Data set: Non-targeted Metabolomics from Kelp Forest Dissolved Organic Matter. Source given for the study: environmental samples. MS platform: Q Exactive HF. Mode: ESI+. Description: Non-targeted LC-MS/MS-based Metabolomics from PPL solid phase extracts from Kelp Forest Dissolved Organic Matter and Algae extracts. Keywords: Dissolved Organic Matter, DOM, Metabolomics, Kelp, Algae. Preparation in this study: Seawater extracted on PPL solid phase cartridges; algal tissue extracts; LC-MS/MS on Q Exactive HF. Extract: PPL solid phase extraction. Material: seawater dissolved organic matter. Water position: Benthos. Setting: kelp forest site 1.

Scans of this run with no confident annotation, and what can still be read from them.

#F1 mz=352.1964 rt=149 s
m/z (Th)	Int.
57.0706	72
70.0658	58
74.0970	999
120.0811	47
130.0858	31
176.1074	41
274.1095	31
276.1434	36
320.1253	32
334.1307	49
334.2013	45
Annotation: Low-mass fragments fit 74.0970 C4H12N+. Ranked ion formulas (unconfirmed): C15H30NO8+ (score 0.46, explains 42%).

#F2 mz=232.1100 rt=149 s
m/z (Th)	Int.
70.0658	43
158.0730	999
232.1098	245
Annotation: Ranked ion formulas (unconfirmed): C11H19ClNO2+ (score 0.11, explains 66%).

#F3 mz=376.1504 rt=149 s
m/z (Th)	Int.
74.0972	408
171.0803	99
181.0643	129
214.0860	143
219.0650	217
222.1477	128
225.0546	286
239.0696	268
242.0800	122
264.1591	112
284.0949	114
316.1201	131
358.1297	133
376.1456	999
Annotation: No confident match or formula.

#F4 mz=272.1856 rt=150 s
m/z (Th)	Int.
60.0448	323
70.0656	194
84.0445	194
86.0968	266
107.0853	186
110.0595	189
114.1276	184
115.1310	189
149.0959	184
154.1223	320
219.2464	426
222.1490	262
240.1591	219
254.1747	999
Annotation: Precursor loses H2O to 254.1747, CH4O to 240.1591. Low-mass fragments fit 114.1276 C7H16N+, 86.0968 C5H12N+, 84.0445 C4H6NO+, 70.0656 C4H8N+, 60.0448 C2H6NO+.

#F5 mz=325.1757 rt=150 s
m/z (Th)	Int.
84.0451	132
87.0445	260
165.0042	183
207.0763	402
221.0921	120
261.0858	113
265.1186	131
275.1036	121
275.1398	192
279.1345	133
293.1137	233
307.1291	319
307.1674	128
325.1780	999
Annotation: Ion formula probably C16H25N2O5+.
Assigned peaks: 325.1780 C16H25N2O5+ (precursor); 279.1345 C14H19N2O4+ (loss of C2H6O); 275.1398 C15H19N2O3+ (loss of CH6O2); 265.1186 C13H17N2O4+ (loss of C3H8O); 221.0921 C11H13N2O3+; 207.0763 C10H11N2O3+; 87.0445 C4H7O2+; 84.0451 C4H6NO+

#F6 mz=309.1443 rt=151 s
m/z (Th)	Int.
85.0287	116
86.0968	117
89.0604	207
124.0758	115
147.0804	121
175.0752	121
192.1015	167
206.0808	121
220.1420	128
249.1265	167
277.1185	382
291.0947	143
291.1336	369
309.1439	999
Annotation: Likely formula C15H20N2O5 ([M+H]+, ion C15H21N2O5+).
Assigned peaks: 309.1439 C15H21N2O5+ (precursor); 291.1336 C15H19N2O4+ (loss of H2O); 277.1185 C14H17N2O4+ (loss of CH4O); 206.0808 C11H12NO3+; 192.1015 C11H14NO2+; 175.0752 C11H11O2+; 147.0804 C10H11O+; 124.0758 C7H10NO+; 89.0604 C4H9O2+; 86.0968 C5H12N+; 85.0287 C4H5O2+

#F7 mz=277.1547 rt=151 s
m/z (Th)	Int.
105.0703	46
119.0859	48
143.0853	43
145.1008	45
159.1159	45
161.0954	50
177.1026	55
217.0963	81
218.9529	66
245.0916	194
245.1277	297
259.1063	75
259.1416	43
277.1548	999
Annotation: Likely formula C15H20N2O3 ([M+H]+, ion C15H21N2O3+).

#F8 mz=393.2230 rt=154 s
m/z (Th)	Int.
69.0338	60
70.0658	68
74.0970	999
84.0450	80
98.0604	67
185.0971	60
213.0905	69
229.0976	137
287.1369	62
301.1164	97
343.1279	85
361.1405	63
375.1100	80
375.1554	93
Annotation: Low-mass fragments fit 98.0604 C5H8NO+, 84.0450 C4H6NO+, 74.0970 C4H12N+, 69.0338 C4H5O+.
